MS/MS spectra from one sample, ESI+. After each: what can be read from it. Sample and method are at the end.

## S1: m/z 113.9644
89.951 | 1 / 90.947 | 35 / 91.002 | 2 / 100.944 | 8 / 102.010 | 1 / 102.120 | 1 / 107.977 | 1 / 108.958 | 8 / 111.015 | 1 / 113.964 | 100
Reads as inorganic or metal-containing ion. Retention 14.8 min.

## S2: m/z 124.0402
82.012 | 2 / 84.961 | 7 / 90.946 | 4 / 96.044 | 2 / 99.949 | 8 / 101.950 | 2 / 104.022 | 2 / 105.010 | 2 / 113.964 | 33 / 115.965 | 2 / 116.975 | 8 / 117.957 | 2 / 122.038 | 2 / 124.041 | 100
Reads as inorganic or metal-containing ion. Retention 14.9 min.

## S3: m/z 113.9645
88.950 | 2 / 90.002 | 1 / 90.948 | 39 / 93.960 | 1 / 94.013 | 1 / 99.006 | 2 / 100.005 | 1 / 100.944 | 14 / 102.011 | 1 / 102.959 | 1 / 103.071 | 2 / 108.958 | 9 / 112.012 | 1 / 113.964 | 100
Likely iron adduct ion: FeC2H4NO+. Retention 14.8 min.

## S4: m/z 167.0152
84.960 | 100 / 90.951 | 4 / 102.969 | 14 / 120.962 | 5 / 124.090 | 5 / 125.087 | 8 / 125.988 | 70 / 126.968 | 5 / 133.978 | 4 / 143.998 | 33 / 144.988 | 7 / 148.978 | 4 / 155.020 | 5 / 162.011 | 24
Likely manganese adduct ion: MnC6H10NO+. Retention 14.9 min.

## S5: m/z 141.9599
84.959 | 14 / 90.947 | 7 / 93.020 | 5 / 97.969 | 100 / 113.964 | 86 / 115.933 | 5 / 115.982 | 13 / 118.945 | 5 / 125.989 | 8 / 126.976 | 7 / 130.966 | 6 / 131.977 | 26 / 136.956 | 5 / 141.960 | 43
Reads as inorganic or metal-containing ion. Retention 14.8 min.

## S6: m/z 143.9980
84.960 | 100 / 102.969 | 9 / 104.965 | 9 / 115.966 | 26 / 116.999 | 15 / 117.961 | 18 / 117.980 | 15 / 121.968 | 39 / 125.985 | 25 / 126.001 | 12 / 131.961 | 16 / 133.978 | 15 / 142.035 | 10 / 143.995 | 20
Reads as inorganic or metal-containing ion. This scan alone may not settle the call. Retention 14.8 min.

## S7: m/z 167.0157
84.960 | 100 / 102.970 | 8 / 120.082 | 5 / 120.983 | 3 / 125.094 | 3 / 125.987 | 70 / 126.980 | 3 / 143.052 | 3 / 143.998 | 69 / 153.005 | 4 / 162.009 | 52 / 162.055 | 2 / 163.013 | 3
Likely manganese adduct ion: MnC6H10NO+. Retention 14.8 min.

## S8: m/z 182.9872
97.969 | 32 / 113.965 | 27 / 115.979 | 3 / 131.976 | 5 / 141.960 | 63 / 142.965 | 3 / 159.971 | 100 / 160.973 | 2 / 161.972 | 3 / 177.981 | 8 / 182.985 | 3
Reads as inorganic or metal-containing ion. Retention 14.9 min.

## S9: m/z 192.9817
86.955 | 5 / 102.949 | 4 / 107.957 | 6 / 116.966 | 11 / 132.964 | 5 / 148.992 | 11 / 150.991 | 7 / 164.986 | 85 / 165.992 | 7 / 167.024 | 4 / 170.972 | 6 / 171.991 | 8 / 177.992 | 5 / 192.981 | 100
Reads as inorganic or metal-containing ion. This scan alone may not settle the call. Retention 14.9 min.

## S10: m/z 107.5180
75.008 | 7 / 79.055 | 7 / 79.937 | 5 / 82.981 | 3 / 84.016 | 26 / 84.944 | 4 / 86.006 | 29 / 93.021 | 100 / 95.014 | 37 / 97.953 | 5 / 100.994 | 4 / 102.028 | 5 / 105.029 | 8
No annotation. Retention 14.9 min.

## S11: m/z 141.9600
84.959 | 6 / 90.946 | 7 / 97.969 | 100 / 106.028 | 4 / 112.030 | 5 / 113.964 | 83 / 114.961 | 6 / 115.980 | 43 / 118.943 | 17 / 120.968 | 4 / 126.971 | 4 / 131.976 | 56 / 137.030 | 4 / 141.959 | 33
Reads as inorganic or metal-containing ion. Retention 14.8 min.

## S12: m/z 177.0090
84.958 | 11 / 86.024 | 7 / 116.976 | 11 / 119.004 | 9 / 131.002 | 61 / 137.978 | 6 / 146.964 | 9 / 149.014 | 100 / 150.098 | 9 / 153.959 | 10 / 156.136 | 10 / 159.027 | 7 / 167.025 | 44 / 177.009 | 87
Reads as metal adduct ion. This scan alone may not settle the call. Retention 14.9 min.

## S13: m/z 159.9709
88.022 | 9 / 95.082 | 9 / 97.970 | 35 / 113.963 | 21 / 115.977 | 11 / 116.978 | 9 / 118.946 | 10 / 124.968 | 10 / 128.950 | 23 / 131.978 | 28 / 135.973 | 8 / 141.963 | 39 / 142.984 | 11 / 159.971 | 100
Best ion formula, uncertain: C4H2NO4S+. This scan alone may not settle the call. Retention 14.8 min.

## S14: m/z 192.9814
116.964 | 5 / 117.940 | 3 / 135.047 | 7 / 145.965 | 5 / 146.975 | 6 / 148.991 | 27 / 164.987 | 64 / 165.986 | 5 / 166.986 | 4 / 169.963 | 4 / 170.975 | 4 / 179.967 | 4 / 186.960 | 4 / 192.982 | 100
Reads as inorganic or metal-containing ion. This scan alone may not settle the call. Retention 14.9 min.

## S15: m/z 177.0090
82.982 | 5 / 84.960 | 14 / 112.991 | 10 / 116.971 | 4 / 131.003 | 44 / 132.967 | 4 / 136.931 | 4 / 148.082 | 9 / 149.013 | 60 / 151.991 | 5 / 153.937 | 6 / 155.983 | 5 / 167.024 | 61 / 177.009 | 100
Reads as metal adduct ion. Retention 14.8 min.

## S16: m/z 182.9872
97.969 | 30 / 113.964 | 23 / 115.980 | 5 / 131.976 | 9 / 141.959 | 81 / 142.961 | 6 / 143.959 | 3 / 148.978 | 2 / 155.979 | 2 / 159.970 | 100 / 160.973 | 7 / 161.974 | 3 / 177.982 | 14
Reads as inorganic or metal-containing ion. Retention 14.8 min.

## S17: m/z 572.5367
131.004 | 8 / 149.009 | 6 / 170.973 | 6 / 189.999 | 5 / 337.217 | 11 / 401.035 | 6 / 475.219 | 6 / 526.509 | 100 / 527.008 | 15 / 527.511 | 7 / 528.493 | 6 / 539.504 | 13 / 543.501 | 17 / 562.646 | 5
Ranked ion formulas (unconfirmed): C38H70NO2+ (38% of fragment height). Retention 15.0 min.

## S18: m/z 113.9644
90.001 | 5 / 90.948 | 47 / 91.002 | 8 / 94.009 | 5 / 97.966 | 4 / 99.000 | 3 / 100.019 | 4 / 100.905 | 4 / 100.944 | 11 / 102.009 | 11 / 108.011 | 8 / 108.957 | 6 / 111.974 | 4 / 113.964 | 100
Reads as inorganic or metal-containing ion. Retention 14.8 min.

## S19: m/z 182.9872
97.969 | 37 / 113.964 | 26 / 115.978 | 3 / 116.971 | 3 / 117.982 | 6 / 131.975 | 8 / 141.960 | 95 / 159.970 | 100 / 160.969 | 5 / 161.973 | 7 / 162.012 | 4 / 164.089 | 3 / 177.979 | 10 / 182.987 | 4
Reads as inorganic or metal-containing ion. Retention 14.8 min.

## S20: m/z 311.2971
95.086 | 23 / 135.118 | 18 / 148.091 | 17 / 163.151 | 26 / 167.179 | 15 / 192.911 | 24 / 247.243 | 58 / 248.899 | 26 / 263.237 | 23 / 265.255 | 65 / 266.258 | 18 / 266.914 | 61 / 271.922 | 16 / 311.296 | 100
Ion formula C20H39O2+; adduct and structure open. This scan alone may not settle the call. Retention 14.9 min.

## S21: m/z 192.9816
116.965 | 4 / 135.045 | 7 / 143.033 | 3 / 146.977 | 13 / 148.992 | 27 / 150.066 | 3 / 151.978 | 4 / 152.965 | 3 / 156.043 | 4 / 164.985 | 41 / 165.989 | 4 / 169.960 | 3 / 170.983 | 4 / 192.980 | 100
Reads as inorganic or metal-containing ion. This scan alone may not settle the call. Retention 14.9 min.

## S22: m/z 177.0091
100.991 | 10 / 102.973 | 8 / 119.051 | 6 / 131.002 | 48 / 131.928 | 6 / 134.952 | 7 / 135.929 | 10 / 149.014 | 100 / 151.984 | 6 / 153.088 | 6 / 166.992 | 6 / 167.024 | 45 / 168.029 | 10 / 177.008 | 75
Reads as metal adduct ion. This scan alone may not settle the call. Retention 14.8 min.

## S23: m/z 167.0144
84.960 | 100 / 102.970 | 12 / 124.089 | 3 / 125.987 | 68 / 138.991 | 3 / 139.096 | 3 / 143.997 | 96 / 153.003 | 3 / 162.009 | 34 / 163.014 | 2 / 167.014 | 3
Likely manganese adduct ion: MnC6H10NO+. Retention 14.8 min.

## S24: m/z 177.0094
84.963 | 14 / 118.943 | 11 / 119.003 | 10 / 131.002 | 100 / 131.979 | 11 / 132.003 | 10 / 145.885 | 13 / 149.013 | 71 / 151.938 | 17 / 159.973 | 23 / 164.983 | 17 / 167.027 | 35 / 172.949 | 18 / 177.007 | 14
Likely iron adduct ion: FeC4H11NO3+. This scan alone may not settle the call. Retention 15.0 min.

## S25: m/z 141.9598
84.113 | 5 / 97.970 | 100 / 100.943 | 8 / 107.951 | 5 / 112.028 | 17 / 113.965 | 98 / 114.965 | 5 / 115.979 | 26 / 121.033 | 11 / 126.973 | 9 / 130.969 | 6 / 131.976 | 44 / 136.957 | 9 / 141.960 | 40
Reads as inorganic or metal-containing ion. Retention 14.9 min.

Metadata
Sample origin: Mus musculus
Instrument: maXis
Preparation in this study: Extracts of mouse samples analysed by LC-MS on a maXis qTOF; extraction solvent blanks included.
Model: MUP-uPA
Genotype: Cd8a knockout
Dataset: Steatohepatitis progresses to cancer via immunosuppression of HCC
